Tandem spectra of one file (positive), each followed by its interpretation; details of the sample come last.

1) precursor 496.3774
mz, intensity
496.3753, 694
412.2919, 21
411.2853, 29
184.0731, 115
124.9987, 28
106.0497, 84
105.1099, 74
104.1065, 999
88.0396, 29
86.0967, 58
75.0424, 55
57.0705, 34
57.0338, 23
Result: Probably LPC O-17:0, C25H54NO6P, as [M+H]+. Estimated probability 0.71. Elutes at 238 s.
Fragment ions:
496.3753 C25H55NO6P+ (precursor)
184.0731 C5H15NO4P+
106.0497 C3H8NO3+
104.1065 C5H14NO+
86.0967 C5H12N+

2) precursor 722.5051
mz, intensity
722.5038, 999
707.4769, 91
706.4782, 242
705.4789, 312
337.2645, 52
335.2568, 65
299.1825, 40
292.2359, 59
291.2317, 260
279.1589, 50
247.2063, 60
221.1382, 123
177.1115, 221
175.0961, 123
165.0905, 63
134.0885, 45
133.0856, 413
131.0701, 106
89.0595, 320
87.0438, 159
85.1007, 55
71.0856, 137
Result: Tentatively CCCCCCCCCc1ccc(OCCOCCOCCOCCOCCOCCOCCOCCOCCOCCOCCO)cc1 or a related isomer (C37H68O12, [M+NH4]+). Estimated probability 0.51. Elutes at 247 s.
Fragment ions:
722.5038 C37H72NO12+ (precursor)
705.4789 C37H69O12+
335.2568 C21H35O3+
291.2317 C19H31O2+
279.1589 C16H23O4+
247.2063 C17H27O+
221.1382 C10H21O5+
177.1115 C8H17O4+
175.0961 C8H15O4+
165.0905 C10H13O2+
133.0856 C6H13O3+
131.0701 C6H11O3+
89.0595 C4H9O2+
87.0438 C4H7O2+
85.1007 C6H13+
71.0856 C5H11+
Candidates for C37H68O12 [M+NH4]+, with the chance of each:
0.26 CCCCCCCCCc1ccc(OCCOCCOCCOCCOCCOCCOCCOCCOCCOCCOCCO)cc1
0.14 CCCCCCC(C)(C)c1ccc(OCCOCCOCCOCCOCCOCCOCCOCCOCCOCCOCCO)cc1
0.03 CCC(C)CCC(CC)c1ccc(OCCOCCOCCOCCOCCOCCOCCOCCOCCOCCOCCO)cc1
0.57 something else

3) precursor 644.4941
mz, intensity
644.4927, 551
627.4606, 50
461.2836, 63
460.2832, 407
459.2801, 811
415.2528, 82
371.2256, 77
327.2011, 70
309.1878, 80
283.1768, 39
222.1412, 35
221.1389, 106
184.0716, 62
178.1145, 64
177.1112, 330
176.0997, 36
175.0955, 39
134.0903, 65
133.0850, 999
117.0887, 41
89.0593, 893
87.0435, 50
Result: Ion C32H70NO11+, likely [M+NH4]+ of C32H66O11; structure open. Likely class: Organooxygen compounds. Estimated probability 0.87. Elutes at 255 s.
Fragment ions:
644.4927 C32H70NO11+ (precursor)
459.2801 C20H43O11+
415.2528 C18H39O10+
371.2256 C16H35O9+
327.2011 C14H31O8+
221.1389 C10H21O5+
177.1112 C8H17O4+
133.0850 C6H13O3+
89.0593 C4H9O2+
87.0435 C4H7O2+
Candidates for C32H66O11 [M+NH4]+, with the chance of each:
0.20 CCCCCCCCCCCCOCCOCCOCCOCCOCCOCCOCCOCCOCCOCCO
0.06 CC(C)CC(C)CC(CC(C)C)OCCOCCOCCOCCOCCOCCOCCOCCOCCOCCO
0.04 CCCCCCCCCCC(C)OCCOCCOCCOCCOCCOCCOCCOCCOCCOCCO (in silico)
0.70 something else

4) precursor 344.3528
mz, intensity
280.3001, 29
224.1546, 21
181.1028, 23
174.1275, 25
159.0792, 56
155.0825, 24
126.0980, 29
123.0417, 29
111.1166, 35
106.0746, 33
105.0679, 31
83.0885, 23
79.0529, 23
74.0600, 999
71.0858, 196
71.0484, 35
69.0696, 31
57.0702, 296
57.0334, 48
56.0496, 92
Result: Ion C21H46NO2+, likely [M+H]+ of C21H45NO2; structure open. Estimated probability 0.89. Elutes at 271 s.
Fragment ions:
74.0600 C3H8NO+
71.0858 C5H11+
57.0702 C4H9+
57.0334 C3H5O+
56.0496 C3H6N+

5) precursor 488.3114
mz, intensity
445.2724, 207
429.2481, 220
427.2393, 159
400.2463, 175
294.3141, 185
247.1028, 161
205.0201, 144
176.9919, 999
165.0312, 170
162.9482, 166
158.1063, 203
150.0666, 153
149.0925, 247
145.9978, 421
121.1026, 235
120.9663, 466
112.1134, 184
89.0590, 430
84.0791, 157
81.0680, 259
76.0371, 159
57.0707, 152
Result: Tentatively the lipid LPE O-18:1 (C23H48NO6P, [M+Na]+). Estimated probability 0.65. Elutes at 280 s.
Fragment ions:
294.3141 C20H40N+
176.9919 C3H7NaO5P+
150.0666 C9H10O2+•
145.9978 C2H6NNaO3P+
57.0707 C4H9+

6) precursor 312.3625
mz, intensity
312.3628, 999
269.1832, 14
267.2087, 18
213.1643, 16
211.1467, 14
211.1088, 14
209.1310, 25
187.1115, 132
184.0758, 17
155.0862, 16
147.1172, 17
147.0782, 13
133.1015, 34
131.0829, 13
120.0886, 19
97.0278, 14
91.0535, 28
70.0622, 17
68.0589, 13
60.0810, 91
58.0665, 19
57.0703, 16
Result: Tentative composition C21H46N+. This scan alone may not settle the call. Elutes at 285 s.

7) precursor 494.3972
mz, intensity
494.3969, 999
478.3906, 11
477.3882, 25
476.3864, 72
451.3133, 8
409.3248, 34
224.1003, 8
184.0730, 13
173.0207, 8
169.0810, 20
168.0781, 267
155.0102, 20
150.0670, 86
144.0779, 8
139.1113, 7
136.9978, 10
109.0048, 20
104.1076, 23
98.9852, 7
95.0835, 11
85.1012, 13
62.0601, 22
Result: Tentative composition C26H57NO5P+. Estimated probability 0.84. Elutes at 286 s.
Fragment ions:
494.3969 C26H57NO5P+ (precursor)
476.3864 C26H55NO4P+
184.0730 C5H15NO4P+
168.0781 C5H15NO3P+
155.0102 C3H8O5P+
109.0048 C2H6O3P+
104.1076 C5H14NO+
85.1012 C6H13+
62.0601 C2H8NO+

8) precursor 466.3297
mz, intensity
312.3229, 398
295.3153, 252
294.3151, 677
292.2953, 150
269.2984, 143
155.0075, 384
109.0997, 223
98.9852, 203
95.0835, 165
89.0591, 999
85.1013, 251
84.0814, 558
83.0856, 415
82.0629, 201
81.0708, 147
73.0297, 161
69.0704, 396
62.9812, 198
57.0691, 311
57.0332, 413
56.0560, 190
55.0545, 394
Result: Tentative composition C23H49NO6P+. Estimated probability 0.58. Elutes at 287 s.
Fragment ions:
294.3151 C20H40N+
85.1013 C6H13+
84.0814 C5H10N+
83.0856 C6H11+
81.0708 C6H9+
69.0704 C5H9+
57.0691 C4H9+
57.0332 C3H5O+
55.0545 C4H7+

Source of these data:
Organism: Tunicata
Mass spectrometer: 6545 Q-TOF LC/MS
Preparation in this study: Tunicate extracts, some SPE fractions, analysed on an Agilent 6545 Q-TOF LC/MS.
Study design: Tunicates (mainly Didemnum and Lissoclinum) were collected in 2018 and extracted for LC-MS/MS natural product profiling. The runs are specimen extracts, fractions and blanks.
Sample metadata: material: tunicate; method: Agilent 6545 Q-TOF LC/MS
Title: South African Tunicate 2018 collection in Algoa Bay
